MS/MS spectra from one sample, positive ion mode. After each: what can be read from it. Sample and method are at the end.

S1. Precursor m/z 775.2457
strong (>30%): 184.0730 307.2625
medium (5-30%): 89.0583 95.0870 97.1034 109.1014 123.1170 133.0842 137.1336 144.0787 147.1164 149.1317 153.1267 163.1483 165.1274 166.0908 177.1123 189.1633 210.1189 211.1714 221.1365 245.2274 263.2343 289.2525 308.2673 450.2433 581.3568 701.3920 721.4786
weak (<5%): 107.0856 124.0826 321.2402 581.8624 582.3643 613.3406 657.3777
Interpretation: Fragments with one fitting formula: 165.1274 C11H17O+, 163.1483 C12H19+, 149.1317 C11H17+, 147.1164 C11H15+, 123.1170 C9H15+, 109.1014 C8H13+. Elutes at 658 s.

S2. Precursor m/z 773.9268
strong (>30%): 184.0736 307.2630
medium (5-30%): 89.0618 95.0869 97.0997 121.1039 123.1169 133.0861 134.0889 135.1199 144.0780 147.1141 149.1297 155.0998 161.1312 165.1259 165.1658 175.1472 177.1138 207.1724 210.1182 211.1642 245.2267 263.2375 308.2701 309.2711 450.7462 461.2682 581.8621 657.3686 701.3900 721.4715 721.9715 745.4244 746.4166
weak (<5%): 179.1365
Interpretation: Fragments with one fitting formula: 123.1169 C9H15+. Elutes at 658 s.

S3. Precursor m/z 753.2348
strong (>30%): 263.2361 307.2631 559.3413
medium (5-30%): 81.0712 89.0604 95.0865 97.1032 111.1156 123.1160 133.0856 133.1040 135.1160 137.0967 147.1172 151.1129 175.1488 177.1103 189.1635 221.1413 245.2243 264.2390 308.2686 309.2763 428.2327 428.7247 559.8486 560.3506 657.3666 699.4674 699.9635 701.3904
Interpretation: Fragments with one fitting formula: 147.1172 C11H15+, 137.0967 C9H13O+, 135.1160 C10H15+, 123.1160 C9H15+, 89.0604 C4H9O2+. Elutes at 668 s.

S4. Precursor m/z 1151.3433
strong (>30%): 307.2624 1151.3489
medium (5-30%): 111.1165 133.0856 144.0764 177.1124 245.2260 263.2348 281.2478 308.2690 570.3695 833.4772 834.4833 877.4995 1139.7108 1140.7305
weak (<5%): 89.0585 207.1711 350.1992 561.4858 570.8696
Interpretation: Fragments with one fitting formula: 144.0764 C5H10N3O2+, 111.1165 C8H15+. Elutes at 643 s.

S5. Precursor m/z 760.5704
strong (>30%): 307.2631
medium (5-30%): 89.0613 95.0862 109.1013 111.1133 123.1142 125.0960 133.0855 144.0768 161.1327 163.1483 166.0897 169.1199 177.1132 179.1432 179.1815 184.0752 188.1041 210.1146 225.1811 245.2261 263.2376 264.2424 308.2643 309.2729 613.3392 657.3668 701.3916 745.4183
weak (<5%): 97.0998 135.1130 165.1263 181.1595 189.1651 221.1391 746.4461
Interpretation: Fragments with one fitting formula: 163.1483 C12H19+, 161.1327 C12H17+, 109.1013 C8H13+, 95.0862 C7H11+. Elutes at 650 s.

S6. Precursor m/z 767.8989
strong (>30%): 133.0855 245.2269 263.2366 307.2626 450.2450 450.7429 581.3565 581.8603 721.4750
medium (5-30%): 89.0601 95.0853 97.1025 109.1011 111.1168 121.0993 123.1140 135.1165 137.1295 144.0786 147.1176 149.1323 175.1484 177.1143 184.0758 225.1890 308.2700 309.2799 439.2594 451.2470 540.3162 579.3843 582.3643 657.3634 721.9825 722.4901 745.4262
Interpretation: Fragments with one fitting formula: 149.1323 C11H17+, 147.1176 C11H15+, 135.1165 C10H15+, 111.1168 C8H15+, 109.1011 C8H13+, 95.0853 C7H11+, 89.0601 C4H9O2+. Elutes at 648 s.

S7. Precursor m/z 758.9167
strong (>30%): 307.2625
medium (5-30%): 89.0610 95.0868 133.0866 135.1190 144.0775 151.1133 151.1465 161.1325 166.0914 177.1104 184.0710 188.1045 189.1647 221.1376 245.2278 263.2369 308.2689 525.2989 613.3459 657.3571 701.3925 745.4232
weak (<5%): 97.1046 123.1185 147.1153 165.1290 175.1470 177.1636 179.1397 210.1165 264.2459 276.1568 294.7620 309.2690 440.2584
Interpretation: Fragments with one fitting formula: 161.1325 C12H17+. Elutes at 666 s.

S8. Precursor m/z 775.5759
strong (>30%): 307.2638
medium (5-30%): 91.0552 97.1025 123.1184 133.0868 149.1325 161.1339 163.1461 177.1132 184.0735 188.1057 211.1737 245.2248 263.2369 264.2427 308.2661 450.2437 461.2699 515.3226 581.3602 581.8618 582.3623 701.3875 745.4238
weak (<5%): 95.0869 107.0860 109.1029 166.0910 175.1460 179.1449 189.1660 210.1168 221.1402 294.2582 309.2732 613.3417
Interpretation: A weak lead: SM 40:6;O3, C45H81N2O7P, [M+H-H2O]+. Estimated probability 0.63. Elutes at 660 s.
Peak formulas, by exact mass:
- m/z 91.0552 C7H7+
- m/z 149.1325 C11H17+
- m/z 184.0735 C5H15NO4P+
- m/z 515.3226 C26H48N2O6P+

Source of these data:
MS platform: maXis
Method: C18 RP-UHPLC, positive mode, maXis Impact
Run type: blank
Dataset: GFOP - Food - Plate15 grain
Keywords: Global FoodOmics, GFOP, food, grain, metabolome, microbiome
MassIVE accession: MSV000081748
